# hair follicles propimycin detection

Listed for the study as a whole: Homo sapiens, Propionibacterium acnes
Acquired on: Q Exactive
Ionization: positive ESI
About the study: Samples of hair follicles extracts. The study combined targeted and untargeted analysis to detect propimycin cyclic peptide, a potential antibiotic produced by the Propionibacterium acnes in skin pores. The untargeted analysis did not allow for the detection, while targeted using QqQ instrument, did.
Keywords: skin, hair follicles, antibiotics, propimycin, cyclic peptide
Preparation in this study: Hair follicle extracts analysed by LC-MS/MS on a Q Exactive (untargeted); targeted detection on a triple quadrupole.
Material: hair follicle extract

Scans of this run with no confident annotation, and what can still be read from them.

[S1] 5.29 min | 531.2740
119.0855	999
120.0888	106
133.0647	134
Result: Low-mass fragments fit 119.0855 C9H11+. Ranked ion formulas (unconfirmed): C25H43N2O8S+ 0.09. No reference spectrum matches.

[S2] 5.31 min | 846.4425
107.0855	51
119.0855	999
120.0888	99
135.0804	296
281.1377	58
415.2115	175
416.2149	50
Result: Low-mass fragments fit 119.0855 C9H11+, 107.0855 C8H11+. No formula scored well. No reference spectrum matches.

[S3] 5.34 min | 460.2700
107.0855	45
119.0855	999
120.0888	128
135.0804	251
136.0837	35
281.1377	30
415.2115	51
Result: Low-mass fragments fit 119.0855 C9H11+. No formula scored well. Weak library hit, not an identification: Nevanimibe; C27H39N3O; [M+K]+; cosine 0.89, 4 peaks.

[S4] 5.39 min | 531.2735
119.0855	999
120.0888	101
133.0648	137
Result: Low-mass fragments fit 119.0855 C9H11+. Ranked ion formulas (unconfirmed): C25H43N2O8S+ 0.13. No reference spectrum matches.

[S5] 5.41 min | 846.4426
107.0855	49	C8H11+
119.0855	999	C9H11+
120.0888	94
129.0545	33
135.0803	299	C9H11O+
281.1378	57	C15H21O5+
415.2113	135	C24H31O6+
416.2147	42
Result: Tentative composition C48H64NO12+. This ion alone may not settle the call. (p = 0.56)

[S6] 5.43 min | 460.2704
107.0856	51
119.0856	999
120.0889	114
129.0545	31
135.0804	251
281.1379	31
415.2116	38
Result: Low-mass fragments fit 119.0856 C9H11+, 107.0856 C8H11+. No formula scored well. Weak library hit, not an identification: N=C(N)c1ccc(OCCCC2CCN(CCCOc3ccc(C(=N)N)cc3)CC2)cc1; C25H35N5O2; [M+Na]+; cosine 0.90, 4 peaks.

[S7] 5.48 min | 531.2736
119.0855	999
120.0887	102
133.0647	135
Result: Low-mass fragments fit 119.0855 C9H11+. Ranked ion formulas (unconfirmed): C25H43N2O8S+ 0.13. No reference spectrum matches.

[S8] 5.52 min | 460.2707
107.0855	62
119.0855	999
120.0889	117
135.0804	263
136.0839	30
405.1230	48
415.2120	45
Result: Low-mass fragments fit 119.0855 C9H11+, 107.0855 C8H11+. No formula scored well. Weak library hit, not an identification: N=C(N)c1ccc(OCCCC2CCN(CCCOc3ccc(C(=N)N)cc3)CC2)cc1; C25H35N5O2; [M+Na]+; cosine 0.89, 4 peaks.

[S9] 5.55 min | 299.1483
83.0492	260	C5H7O+
85.0284	215	C4H5O2+
103.0389	84	C4H7O3+
107.0855	545	C8H11+
111.0440	263	C6H7O2+
117.0545	104	C5H9O3+
129.0545	435	C6H9O3+
135.0803	999	C9H11O+
136.0837	121
147.0651	223	C6H11O4+
165.0758	136	C6H13O5+
268.2630	352
269.2664	87
282.2785	248
Result: Likely formula C15H22O6 ([M+H]+, ion C15H23O6+). A better scan would help confirm this. (p = 0.87).
Possible structures for C15H22O6 [M+H]+ (probability): Cc1ccc(C2OCC(O)C(C(O)C(O)CO)O2)cc1C (14%); Cc1ccc(C2OC(CO)C(O)C(C(O)CO)O2)cc1C (7%); Cc1ccc(C2OCC(O)C(C(O)C(O)CO)O2)c(C)c1 (5%); not listed (74%)

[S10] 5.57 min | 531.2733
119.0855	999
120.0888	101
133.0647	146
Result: Ranked ion formulas (unconfirmed): C29H40KN4O3+ 0.75; C25H43N2O8S+ 0.08. Top candidate: [M+K]+ of C29H40N4O3. Assuming C29H40KN4O3+: main product ions: 133.0647 C9H9O+, 119.0855 C9H11+. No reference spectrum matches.

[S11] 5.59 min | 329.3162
268.2631	999	C17H34NO+ (loss of C2H7NO)
269.2663	235
329.3157	104	precursor
Result: Likely N,N-dimethyl-3-(tetradecanoylamino)propan-1-amine oxide, CCCCCCCCCCCCCC(=O)NCCC[N+](C)(C)[O-] or a close isomer (C19H40N2O2, [M+H]+). (p = 0.72).
Possible structures for C19H40N2O2 [M+H]+ (probability): N,N-dimethyl-3-(tetradecanoylamino)propan-1-amine oxide, CCCCCCCCCCCCCC(=O)NCCC[N+](C)(C)[O-] (72%); not listed (28%)

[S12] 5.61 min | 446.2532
105.0699	70	C8H9+
107.0855	100	C8H11+
111.0440	52	C6H7O2+
119.0855	999	C9H11+
120.0888	108
129.0545	75	C6H9O3+
133.1011	849	C10H13+
134.1044	106
135.0804	394	C9H11O+
136.0838	40
147.0651	60	C6H11O4+
149.0961	329	C10H13O+
150.0994	40
429.2272	37
Result: Likely formula C25H32O6 ([M+NH4]+, ion C25H36NO6+). (p = 0.81).
Possible structures for C25H32O6 [M+NH4]+ (probability): Cc1ccc(C2OC3COC(c4ccc(C(C)C)cc4)OC3C(C(O)CO)O2)cc1C (12%); Cc1ccc(C2OCC3OC(c4ccc(C(C)C)cc4)OC(C(O)CO)C3O2)cc1C (4%); not listed (84%)

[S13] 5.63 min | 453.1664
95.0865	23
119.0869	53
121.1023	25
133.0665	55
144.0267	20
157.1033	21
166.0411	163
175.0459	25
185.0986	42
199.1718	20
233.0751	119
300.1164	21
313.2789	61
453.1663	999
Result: No formula scored well. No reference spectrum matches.

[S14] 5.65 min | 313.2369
81.0700	122	C6H9+
93.0699	67	C7H9+
95.0855	179	C7H11+
99.0804	69	C6H11O+
109.1012	108	C8H13+
117.0546	303	C5H9O3+
121.1012	74
151.1118	84	C10H15O+
268.2631	999
269.2664	226
277.2156	413	C18H29O2+ (loss of 2 H2O)
278.2192	110
295.2260	763	C18H31O3+ (loss of H2O)
296.2294	195
Result: The ion is C18H33O4+. A better scan would help confirm this. (p = 0.96)

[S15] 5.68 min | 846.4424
107.0855	61	C8H11+
119.0855	999	C9H11+
120.0888	95
129.0545	36
133.0648	30
135.0804	314	C9H11O+
136.0838	30
281.1379	56	C15H21O5+
415.2114	127	C24H31O6+
416.2149	39
Result: Tentative composition C48H64NO12+. This ion alone may not settle the call. (p = 0.70)

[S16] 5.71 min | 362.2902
81.0701	178	C6H9+
83.0857	110	C6H11+
95.0855	220	C7H11+
97.1012	125	C7H13+
109.1013	209	C8H13+
121.1012	88
123.1167	119
127.1117	356	C8H15O+
149.0253	109
217.1953	157	C16H25+
235.2095	105
271.2264	226	C16H31O3+ (loss of C3H9NO2)
327.2528	999	C19H35O4+ (loss of H2O + NH3)
328.2565	278
Result: Likely formula C19H36O5 ([M+NH4]+, ion C19H40NO5+). A better scan would help confirm this. (p = 0.71)

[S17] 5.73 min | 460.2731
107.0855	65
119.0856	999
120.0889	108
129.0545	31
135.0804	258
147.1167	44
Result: Low-mass fragments fit 119.0856 C9H11+, 107.0855 C8H11+. No formula scored well. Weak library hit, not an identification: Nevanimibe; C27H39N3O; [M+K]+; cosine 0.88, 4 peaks.

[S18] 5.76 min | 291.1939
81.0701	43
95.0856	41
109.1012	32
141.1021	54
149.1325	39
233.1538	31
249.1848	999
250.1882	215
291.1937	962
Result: Ranked ion formulas (unconfirmed): C18H27O3+ 0.74. Assuming C18H27O3+: peaks explained: 249.1848 C16H25O2+, 95.0856 C7H11+, 81.0701 C6H9+. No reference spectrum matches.

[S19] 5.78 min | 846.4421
107.0855	55	C8H11+
119.0855	999	C9H11+
120.0889	95
133.0648	61	C9H9O+
135.0804	303	C9H11O+
136.0838	30
281.1379	81	C15H21O5+
415.2115	156	C24H31O6+
416.2147	40
Result: Tentative composition C48H64NO12+. This ion alone may not settle the call. (p = 0.66)

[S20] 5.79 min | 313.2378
81.0700	256	C6H9+
83.0856	155	C6H11+
95.0855	470	C7H11+
97.1012	161	C7H13+
107.0855	154	C8H11+
109.1012	533	C8H13+
117.0546	632	C5H9O3+
121.1012	154
123.1168	372
203.1795	421	C15H23+
221.1902	463	C15H25O+ (loss of C3H8O3)
268.2631	999
269.2664	232
296.2940	386
Result: Tentative composition C18H33O4+. A better scan would help confirm this. (p = 0.87)

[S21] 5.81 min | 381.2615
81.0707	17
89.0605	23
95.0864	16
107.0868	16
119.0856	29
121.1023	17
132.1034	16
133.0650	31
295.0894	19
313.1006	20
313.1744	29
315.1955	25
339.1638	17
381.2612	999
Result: Low-mass fragments fit 119.0856 C9H11+, 95.0864 C7H11+, 89.0605 C4H9O2+, 81.0707 C6H9+. Commonly read as 89.0605 (polyethylene glycol unit), though other structures fit. No formula scored well. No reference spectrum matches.

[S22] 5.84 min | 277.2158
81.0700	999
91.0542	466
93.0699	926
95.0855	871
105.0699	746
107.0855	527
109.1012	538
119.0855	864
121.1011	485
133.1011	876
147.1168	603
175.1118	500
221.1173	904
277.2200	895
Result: Low-mass fragments fit 147.1168 C11H15+, 133.1011 C10H13+, 119.0855 C9H11+, 109.1012 C8H13+, 107.0855 C8H11+, 105.0699 C8H9+, 95.0855 C7H11+, 93.0699 C7H9+, 91.0542 C7H7+, 81.0700 C6H9+. Commonly read as 91.0542 (benzyl or tropylium), though other structures fit. No formula scored well. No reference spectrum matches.

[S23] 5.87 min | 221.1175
81.0700	182	C6H9+
95.0855	244	C7H11+
107.0855	131	C8H11+
109.1013	233	C8H13+
121.1012	126
123.1183	117
133.1012	114	C10H13+ (loss of C3H4O3)
137.0597	330	C8H9O2+ (loss of C5H8O)
161.0961	173	C11H13O+ (loss of C2H4O2)
165.0547	433	C9H9O3+ (loss of C4H8)
193.1223	257	C12H17O2+ (loss of CO)
194.1931	108
203.1796	224
221.1172	999	precursor
Result: Likely formula C13H16O3 ([M+H]+, ion C13H17O3+). (p = 0.82).
Possible structures for C13H16O3 [M+H]+ (probability): 8-methoxy-2,2-dimethyl-3,4-dihydrochromene-6-carbaldehyde, COc1cc(C=O)cc2c1OC(C)(C)CC2 (7%); CC(C)=CCOC(=O)Cc1ccc(O)cc1 (6%); not listed (87%)

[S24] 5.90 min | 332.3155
75.0642	45
81.0701	28	C6H9+
85.1013	78	C6H13+
86.0601	47	C4H8NO+
95.0856	32	C7H11+
118.0861	59	C5H12NO2+
122.0811	558	C4H12NO3+
123.0844	26
284.2943	47	C18H38NO+ (loss of CH4O2)
291.1925	80
293.2082	54
296.2943	32	C19H38NO+ (loss of 2 H2O)
314.3052	37	C19H40NO2+ (loss of H2O)
332.3154	999	precursor
Result: Likely formula C19H41NO3 ([M+H]+, ion C19H42NO3+). (p = 0.74).
Possible structures for C19H41NO3 [M+H]+ (probability): CCCCCCCCCCCCCCC[N+]([O-])(CCO)CCO (in silico) (19%); not listed (81%)

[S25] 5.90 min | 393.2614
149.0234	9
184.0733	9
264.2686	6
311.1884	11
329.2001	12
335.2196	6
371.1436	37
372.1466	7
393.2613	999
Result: The ion is C21H38NaO5+. This ion alone may not settle the call.

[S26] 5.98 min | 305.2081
81.0700	31	C6H9+
91.0543	95	C7H7+
93.0700	27	C7H9+
95.0856	37	C7H11+
105.0699	15	C8H9+
107.0856	24	C8H11+
109.1012	34	C8H13+
121.1012	24
135.1165	25
136.1121	60
212.2370	21
241.1109	15
259.1216	15
305.2082	999	precursor
Result: Tentative composition C17H30NaO3+. This ion alone may not settle the call. (p = 0.85)

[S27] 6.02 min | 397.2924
83.0493	71	C5H7O+
85.0285	17
107.0855	17
119.0855	523	C9H11+
120.0888	27
133.0648	36	C9H9O+
135.0804	27	C9H11O+
184.0733	72
227.0469	24
235.1480	16
264.2684	36
287.0674	59
343.1306	180
397.2924	999	precursor
Result: Likely the lipid MG 18:0;O (C21H42O5, [M+Na]+). This ion alone may not settle the call. (p = 0.73)

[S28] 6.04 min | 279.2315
81.0700	937	C6H9+
83.0856	267	C6H11+
93.0699	227	C7H9+
95.0855	999	C7H11+
97.1012	200	C7H13+
107.0855	279	C8H11+
109.1012	408	C8H13+
121.1011	233
123.1168	216
133.0647	833	C9H9O+
135.0803	210	C9H11O+
135.1167	228
231.1016	210
279.2311	329	precursor
Result: Likely the lipid FA 18:3 (C18H30O2, [M+H]+). (p = 0.80)

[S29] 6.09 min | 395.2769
81.0699	10	C6H9+
85.0285	17	C4H5O2+
95.0855	7
107.0855	6
109.1012	6
111.0442	9	C6H7O2+
119.0855	197	C9H11+
133.0648	14	C9H9O+
135.0801	6
373.1394	25
379.3156	7
395.2769	999	precursor
Result: Tentatively the lipid MG 18:1;O (C21H40O5, [M+Na]+). This ion alone may not settle the call. (p = 0.64)
